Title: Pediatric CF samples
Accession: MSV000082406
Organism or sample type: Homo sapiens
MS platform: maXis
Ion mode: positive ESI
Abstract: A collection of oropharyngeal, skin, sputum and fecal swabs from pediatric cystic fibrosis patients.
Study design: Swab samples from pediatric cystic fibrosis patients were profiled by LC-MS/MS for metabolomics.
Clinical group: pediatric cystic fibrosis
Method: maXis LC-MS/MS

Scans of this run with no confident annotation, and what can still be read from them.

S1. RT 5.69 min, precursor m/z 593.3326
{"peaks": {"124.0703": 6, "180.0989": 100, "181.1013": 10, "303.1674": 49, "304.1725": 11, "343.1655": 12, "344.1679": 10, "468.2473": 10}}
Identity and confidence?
Tentatively Urobilinogen, CCC1=C(C)C(Cc2[nH]c(Cc3[nH]c(CC4NC(=O)C(C)=C4CC)c(C)c3CCC(=O)O)c(CCC(=O)O)c2C)NC1=O (C33H44N4O6, [M+H]+). Likely class: Tetrapyrroles and derivatives. (p = 0.68).
Peak formulas, by exact mass: 468.2473 = C26H34N3O5+ loss of C7H11NO | 343.1655 = C19H23N2O4+
Possible structures for C33H44N4O6 [M+H]+ (probability): 0.68 Urobilinogen, CCC1=C(C)C(Cc2[nH]c(Cc3[nH]c(CC4NC(=O)C(C)=C4CC)c(C)c3CCC(=O)O)c(CCC(=O)O)c2C)NC1=O | 0.06 CCC1=C(C)C(Cc2[nH]c(Cc3[nH]c(CC4NC(=O)C(CC)=C4C)c(C)c3CCC(=O)O)c(CCC(=O)O)c2C)NC1=O | 0.26 other

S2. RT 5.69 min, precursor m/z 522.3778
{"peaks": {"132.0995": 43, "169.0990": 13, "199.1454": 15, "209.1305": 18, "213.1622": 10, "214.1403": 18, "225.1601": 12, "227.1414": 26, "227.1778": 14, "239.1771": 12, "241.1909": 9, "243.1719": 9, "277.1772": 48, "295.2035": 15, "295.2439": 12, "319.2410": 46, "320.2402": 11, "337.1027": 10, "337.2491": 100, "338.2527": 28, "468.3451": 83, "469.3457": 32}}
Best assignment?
Tentative composition C30H52NO6+. This scan alone may not settle the call.

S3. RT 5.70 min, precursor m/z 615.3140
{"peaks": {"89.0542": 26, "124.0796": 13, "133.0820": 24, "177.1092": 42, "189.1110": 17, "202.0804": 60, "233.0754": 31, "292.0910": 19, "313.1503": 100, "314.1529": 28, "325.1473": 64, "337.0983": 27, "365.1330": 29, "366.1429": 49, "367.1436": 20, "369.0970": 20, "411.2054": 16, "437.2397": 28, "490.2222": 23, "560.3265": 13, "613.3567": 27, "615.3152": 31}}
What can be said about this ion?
C33H44N4NaO6+; most likely C33H44N4O6 as [M+Na]+. No structure assigned. Likely class: Tetrapyrroles and derivatives. This scan alone may not settle the call. (p = 0.87).
Peak formulas, by exact mass: 615.3152 = C33H44N4NaO6+ precursor | 490.2222 = C29H32NO6+ loss of C4H12N3Na | 369.0970 = C21H16NNaO4+• | 325.1473 = C12H22N4NaO5+ | 233.0754 = C8H13N2O6+
Possible structures for C33H44N4O6 [M+Na]+ (probability): 0.22 CCC1=C(C)C(Cc2[nH]c(Cc3[nH]c(CC4NC(=O)C(CC)=C4C)c(C)c3CCC(=O)O)c(CCC(=O)O)c2C)NC1=O | 0.21 Urobilinogen, CCC1=C(C)C(Cc2[nH]c(Cc3[nH]c(CC4NC(=O)C(C)=C4CC)c(C)c3CCC(=O)O)c(CCC(=O)O)c2C)NC1=O | 0.57 other

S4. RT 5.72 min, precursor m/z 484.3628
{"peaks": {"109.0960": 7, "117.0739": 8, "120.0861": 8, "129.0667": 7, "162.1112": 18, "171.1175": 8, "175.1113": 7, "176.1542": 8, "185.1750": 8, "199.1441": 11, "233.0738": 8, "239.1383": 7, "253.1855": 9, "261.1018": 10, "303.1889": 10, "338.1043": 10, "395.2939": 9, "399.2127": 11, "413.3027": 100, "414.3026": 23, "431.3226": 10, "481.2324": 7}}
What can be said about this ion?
C27H50NO6+; most likely C27H46O6 as [M+NH4]+. No structure assigned. Likely class: Steroids and steroid derivatives. (p = 0.77).
Peak formulas, by exact mass: 413.3027 = C27H41O3+ loss of H9NO3 | 395.2939 = C27H39O2+ loss of H11NO4 | 175.1113 = C12H15O+ | 162.1112 = C7H16NO3+
Possible structures for C27H46O6 [M+NH4]+ (probability): 0.14 CC(CCC(O)C(C)C(=O)O)C1CCC2C3C(O)CC4CC(O)CCC4(C)C3CC(O)C12C | 0.07 CC(CC(O)CC(C)C1CCC2C3C(O)CC4CC(O)CCC4(C)C3CC(O)C12C)C(=O)O | 0.07 CC(CCC(O)C(C)C1CCC2C3C(O)CC4CC(O)CCC4(C)C3CC(O)C12C)C(=O)O | 0.06 COCCOC(=O)CCC(C)C1CCC2C3C(O)CC4CC(O)CCC4(C)C3CC(O)C12C | 0.05 CC(CCCC(C)C1CCC2C3C(O)C(O)C4CC(O)CCC4(C)C3CC(O)C12C)C(=O)O | 0.61 other

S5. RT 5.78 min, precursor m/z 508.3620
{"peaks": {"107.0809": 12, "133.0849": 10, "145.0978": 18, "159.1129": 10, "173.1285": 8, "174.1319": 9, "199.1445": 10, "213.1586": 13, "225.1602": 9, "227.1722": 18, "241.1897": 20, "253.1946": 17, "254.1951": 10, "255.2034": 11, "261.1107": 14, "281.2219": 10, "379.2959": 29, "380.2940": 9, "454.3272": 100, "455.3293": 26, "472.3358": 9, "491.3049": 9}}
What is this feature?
Tentative composition C29H50NO6+.

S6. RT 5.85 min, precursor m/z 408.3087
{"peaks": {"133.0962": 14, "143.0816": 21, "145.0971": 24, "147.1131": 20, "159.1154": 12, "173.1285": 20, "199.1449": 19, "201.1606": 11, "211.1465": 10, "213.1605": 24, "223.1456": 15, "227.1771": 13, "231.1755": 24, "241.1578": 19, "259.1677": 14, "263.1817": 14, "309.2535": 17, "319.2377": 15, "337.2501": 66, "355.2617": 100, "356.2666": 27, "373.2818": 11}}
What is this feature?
The ion is C24H42NO4+. Much of the strong signal is not assigned to this ion.

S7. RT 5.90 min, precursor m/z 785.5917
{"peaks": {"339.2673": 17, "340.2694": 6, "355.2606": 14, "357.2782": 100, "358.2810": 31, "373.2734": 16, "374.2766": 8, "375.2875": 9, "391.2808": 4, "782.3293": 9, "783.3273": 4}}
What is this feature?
Tentative composition C48H81O8+. Another ion of the same compound would help confirm this. (p = 0.57).
Peak formulas, by exact mass: 375.2875 = C24H39O3+ | 373.2734 = C24H37O3+ | 357.2782 = C24H37O2+ | 355.2606 = C24H35O2+ | 339.2673 = C24H35O+

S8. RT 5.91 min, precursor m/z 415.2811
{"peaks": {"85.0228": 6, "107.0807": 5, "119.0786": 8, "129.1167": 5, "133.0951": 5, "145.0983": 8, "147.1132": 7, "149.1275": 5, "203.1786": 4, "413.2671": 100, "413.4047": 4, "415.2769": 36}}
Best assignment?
Tentative composition C24H40NaO4+.
